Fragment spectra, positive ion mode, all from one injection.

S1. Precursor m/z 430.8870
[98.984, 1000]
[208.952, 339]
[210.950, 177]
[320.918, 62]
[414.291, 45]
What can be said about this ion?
Reads as inorganic or metal-containing ion. RT 40.9 min.

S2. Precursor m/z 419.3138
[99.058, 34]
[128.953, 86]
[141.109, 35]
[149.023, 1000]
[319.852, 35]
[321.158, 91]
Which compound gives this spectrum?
C26H43O4+; most likely C26H42O4 as [M+H]+. No structure assigned. Class: Benzene and substituted derivatives. RT 40.5 min.
Annotated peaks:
- 149.023: C8H5O3+
Possible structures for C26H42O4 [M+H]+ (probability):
- Diisononyl phthalate, CC(C)CCCCCCOC(=O)c1ccccc1C(=O)OCCCCCCC(C)C (27%)
- Octyl decyl phthalate, CCCCCCCCCCOC(=O)c1ccccc1C(=O)OCCCCCCCC (7%)
- 2-(16-methylheptadecoxycarbonyl)benzoic acid, CC(C)CCCCCCCCCCCCCCCOC(=O)c1ccccc1C(=O)O (5%)
- Dinonyl phthalate, CCCCCCCCCOC(=O)c1ccccc1C(=O)OCCCCCCCCC (5%)
- 2-octadecoxycarbonylbenzoic acid, CCCCCCCCCCCCCCCCCCOC(=O)c1ccccc1C(=O)O (5%)
- none of these (51%)

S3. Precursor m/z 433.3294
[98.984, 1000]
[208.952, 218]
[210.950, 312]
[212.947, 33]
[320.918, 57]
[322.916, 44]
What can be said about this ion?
Best ion formula, uncertain: C27H45O4+. This ion alone may not settle the call. Much of the strong signal is not assigned to this ion. RT 39.4 min.

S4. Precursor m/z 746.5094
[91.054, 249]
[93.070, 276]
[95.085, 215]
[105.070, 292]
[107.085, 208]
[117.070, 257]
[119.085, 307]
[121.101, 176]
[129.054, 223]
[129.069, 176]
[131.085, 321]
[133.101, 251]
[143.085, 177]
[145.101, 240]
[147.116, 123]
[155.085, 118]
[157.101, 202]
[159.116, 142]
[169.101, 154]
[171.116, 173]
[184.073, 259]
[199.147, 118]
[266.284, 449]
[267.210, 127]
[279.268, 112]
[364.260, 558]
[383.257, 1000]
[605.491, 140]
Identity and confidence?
Best ion formula, uncertain: C43H73NO7P+. RT 39.1 min.
Annotated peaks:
- 605.491: C41H65O3+
- 383.257: C25H35O3+
- 364.260: C18H39NO4P+
- 279.268: C19H35O+
- 267.210: C20H27+
- 266.284: C18H36N+
- 199.147: C15H19+
- 184.073: C5H15NO4P+
- 171.116: C13H15+
- 169.101: C13H13+
- 159.116: C12H15+
- 157.101: C12H13+
- 155.085: C12H11+
- 147.116: C11H15+
- 145.101: C11H13+
- 143.085: C11H11+
- 133.101: C10H13+
- 131.085: C10H11+
- 129.069: C10H9+
- 129.054: C6H9O3+
- 121.101: C9H13+
- 119.085: C9H11+
- 117.070: C9H9+
- 107.085: C8H11+
- 105.070: C8H9+
- 95.085: C7H11+
- 93.070: C7H9+
- 91.054: C7H7+

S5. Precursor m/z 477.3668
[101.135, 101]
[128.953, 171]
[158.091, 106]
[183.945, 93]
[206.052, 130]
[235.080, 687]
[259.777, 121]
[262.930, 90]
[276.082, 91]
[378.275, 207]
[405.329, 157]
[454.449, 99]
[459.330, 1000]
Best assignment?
Best ion formula, uncertain: C28H49N2O4+. This scan alone may not settle the call. RT 38.7 min.

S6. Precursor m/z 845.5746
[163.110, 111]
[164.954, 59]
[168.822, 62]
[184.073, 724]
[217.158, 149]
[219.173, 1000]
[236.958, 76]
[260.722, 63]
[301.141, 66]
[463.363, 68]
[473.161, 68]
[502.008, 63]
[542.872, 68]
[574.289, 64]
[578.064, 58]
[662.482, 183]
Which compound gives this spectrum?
A weak lead: PC 40:9, C48H78NO8P, [M+NH4]+. This scan alone may not settle the call. RT 41.0 min.
Annotated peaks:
- 574.289: C31H45NO7P+
- 301.141: C11H26O7P+
- 219.173: C15H23O+
- 217.158: C15H21O+
- 184.073: C5H15NO4P+

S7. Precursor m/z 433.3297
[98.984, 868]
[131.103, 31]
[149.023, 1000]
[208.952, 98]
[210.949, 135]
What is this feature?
Best ion formula, uncertain: C27H45O4+. Much of the strong signal is not assigned to this ion. RT 40.4 min.

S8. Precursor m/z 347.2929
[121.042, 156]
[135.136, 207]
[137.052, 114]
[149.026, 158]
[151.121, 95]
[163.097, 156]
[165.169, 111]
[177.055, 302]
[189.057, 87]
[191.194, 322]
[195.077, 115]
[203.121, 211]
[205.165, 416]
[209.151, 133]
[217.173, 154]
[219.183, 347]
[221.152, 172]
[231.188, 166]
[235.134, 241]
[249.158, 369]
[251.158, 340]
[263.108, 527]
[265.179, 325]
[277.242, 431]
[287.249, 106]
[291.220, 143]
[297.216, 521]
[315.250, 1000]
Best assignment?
The ion is C23H39O2+. This scan alone may not settle the call. Much of the strong signal is not assigned to this ion. RT 38.1 min.

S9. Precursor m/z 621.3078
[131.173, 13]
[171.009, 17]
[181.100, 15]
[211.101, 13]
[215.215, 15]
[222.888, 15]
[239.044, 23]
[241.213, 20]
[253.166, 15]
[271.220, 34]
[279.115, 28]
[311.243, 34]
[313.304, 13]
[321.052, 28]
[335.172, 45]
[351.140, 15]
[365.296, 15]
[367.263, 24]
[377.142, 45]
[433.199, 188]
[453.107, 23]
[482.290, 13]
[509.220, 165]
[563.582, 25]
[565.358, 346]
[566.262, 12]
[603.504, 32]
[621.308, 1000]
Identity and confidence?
The ion is C33H51O7P2+. This scan alone may not settle the call. RT 38.6 min.

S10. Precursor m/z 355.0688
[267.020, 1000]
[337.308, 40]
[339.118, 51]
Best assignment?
Reads as siloxane background ion. This scan alone may not settle the call. RT 39.8 min.

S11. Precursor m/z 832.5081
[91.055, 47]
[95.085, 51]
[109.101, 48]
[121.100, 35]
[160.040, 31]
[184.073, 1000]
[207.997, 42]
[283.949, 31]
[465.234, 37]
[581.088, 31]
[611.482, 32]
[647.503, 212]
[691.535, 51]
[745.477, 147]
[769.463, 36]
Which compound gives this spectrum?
C46H75NO10P+; most likely C46H74NO10P as [M+H]+. No structure assigned. RT 40.6 min.
Annotated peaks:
- 745.477: C43H70O8P+ loss of C3H5NO2
- 647.503: C43H67O4+
- 184.073: C5H15NO4P+
- 109.101: C8H13+
- 95.085: C7H11+
- 91.055: C7H7+

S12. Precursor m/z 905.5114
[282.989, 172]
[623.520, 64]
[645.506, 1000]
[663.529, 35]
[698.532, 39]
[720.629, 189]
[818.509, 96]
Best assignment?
Lipid PI 38:6 (C47H79O13P, [M+Na]+); chains and positions are not fixed. This scan alone may not settle the call. RT 40.2 min.

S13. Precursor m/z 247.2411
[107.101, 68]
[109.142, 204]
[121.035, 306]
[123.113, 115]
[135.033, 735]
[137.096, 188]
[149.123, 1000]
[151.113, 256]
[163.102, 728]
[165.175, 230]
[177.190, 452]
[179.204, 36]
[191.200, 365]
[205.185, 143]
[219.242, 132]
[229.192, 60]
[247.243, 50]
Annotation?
The ion is C18H31+. This scan alone may not settle the call. Much of the strong signal is not assigned to this ion. RT 40.0 min.

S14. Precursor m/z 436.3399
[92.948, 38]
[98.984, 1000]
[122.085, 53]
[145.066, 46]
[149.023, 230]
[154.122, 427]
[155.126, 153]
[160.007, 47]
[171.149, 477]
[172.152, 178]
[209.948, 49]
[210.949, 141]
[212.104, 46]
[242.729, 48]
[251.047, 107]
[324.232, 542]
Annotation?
Best ion formula, uncertain: C26H46NO4+. This scan alone may not settle the call. RT 38.2 min.

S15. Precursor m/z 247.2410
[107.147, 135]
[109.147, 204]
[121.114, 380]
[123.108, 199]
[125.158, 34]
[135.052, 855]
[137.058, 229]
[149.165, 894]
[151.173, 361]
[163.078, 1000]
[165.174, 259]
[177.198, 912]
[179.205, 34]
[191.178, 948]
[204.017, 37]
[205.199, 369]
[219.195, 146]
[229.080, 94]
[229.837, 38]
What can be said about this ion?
The ion is C18H31+. This scan alone may not settle the call. Much of the strong signal is not assigned to this ion. RT 41.0 min.

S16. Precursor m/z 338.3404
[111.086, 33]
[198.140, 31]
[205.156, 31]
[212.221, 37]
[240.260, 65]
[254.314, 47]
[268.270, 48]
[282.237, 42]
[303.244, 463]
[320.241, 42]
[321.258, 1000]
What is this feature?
The ion is C22H44NO+. This scan alone may not settle the call. Much of the strong signal is not assigned to this ion. RT 38.6 min.

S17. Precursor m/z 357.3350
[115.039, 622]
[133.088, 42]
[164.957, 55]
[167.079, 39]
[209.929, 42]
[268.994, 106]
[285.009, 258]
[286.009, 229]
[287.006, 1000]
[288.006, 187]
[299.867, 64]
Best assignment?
The ion is C22H45O3+. This ion alone may not settle the call. RT 39.6 min.

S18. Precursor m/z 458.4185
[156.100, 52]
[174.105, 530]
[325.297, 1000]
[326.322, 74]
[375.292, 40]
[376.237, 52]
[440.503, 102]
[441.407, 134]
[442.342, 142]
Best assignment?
C27H56NO4+; most likely C27H55NO4 as [M+H]+. No structure assigned. This scan alone may not settle the call. RT 40.7 min.

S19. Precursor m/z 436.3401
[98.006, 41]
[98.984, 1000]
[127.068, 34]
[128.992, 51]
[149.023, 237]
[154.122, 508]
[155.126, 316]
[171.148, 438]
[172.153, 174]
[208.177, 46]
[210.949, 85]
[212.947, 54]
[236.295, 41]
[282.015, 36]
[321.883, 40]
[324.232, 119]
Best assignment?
Best ion formula, uncertain: C26H46NO4+. This scan alone may not settle the call. Much of the strong signal is not assigned to this ion. RT 39.2 min.

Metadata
Organism or sample type: Mus musculus
MS platform: LTQ Orbitrap Velos
This injection: method: LC-MS/MS lipidomics, positive mode, C18 150 mm; extract: MPLEx chloroform/methanol, lipid phase; treatment: West Nile virus E218A mutant; material: brain cortex; time: 2 days; strain: C57BL/6J
Title: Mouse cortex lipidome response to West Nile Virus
